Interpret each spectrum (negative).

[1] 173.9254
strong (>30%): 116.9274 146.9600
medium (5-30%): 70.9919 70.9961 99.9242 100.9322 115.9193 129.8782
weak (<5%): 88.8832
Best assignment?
Likely inorganic or metal-containing ion. Retention 454 s. CE 21.5.

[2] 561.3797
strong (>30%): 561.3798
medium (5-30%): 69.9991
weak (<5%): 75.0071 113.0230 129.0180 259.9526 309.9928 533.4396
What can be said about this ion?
Tentative composition C33H53O7-. A better scan would help confirm this. Retention 455 s. CE 21.5.

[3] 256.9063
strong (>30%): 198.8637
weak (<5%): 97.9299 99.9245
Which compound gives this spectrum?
Likely inorganic or metal-containing ion. A better scan would help confirm this. Retention 455 s. CE 21.5.

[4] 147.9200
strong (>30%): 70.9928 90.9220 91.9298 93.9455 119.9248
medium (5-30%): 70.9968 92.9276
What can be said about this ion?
Likely inorganic or metal-containing ion. Retention 455 s. CE 21.5.

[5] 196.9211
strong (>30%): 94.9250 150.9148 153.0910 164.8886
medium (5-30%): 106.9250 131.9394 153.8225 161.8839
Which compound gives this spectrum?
Likely inorganic or metal-containing ion. Retention 455 s. CE 21.5.

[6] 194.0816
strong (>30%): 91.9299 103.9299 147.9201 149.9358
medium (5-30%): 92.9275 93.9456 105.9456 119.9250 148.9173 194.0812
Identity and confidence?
Likely inorganic or metal-containing ion. The spectrum may be mixed. Retention 456 s. CE 21.5.

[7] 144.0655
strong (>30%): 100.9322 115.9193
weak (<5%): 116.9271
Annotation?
Likely inorganic or metal-containing ion. Retention 456 s. CE 21.5.

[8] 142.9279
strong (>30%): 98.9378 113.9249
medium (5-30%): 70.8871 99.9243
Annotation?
Likely inorganic or metal-containing ion. Retention 456 s. CE 21.5.

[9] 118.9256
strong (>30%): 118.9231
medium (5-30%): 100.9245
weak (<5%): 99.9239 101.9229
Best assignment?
Likely inorganic or metal-containing ion. Retention 456 s. CE 21.5.

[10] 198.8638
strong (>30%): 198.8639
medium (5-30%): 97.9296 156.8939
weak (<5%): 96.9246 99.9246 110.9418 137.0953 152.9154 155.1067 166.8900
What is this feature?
Likely inorganic or metal-containing ion. Retention 457 s. CE 21.5.

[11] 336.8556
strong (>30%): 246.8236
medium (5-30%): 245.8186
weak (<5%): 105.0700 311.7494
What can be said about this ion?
Likely inorganic or metal-containing ion. Retention 457 s. CE 21.5.

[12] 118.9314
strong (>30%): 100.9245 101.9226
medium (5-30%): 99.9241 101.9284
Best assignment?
Likely inorganic or metal-containing ion. The spectrum may be mixed. Retention 457 s. CE 21.5.

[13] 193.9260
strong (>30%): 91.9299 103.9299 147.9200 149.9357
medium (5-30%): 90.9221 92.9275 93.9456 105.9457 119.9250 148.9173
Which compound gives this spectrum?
Likely inorganic or metal-containing ion. Retention 458 s. CE 21.5.

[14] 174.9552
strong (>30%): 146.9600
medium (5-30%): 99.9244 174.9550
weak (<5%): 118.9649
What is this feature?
Likely inorganic or metal-containing ion. Retention 458 s. CE 21.5.

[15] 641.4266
strong (>30%): 641.4270 [precursor]
medium (5-30%): 403.1971 [C19H31O9-] 485.3479 [C27H49O7-] 499.3626 [C28H51O7-]
weak (<5%): 111.0803 158.9751 159.0644 187.0975 [C9H15O4-] 255.2329 [C16H31O2-] 471.3354
Identity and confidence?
Tentative composition C35H61O10-. Retention 458 s. CE 21.5.

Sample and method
Sample origin: Solanum lycopersicum
Acquired on: Thermo Q Exactive Plus Orbitrap
Study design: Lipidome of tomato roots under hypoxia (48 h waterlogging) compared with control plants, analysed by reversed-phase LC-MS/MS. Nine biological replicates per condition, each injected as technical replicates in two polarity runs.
Method: C30 reversed phase, negative mode
Strain: Moneymaker
Material: roots
Treatment: hypoxia (48 h waterlogging)
Extract: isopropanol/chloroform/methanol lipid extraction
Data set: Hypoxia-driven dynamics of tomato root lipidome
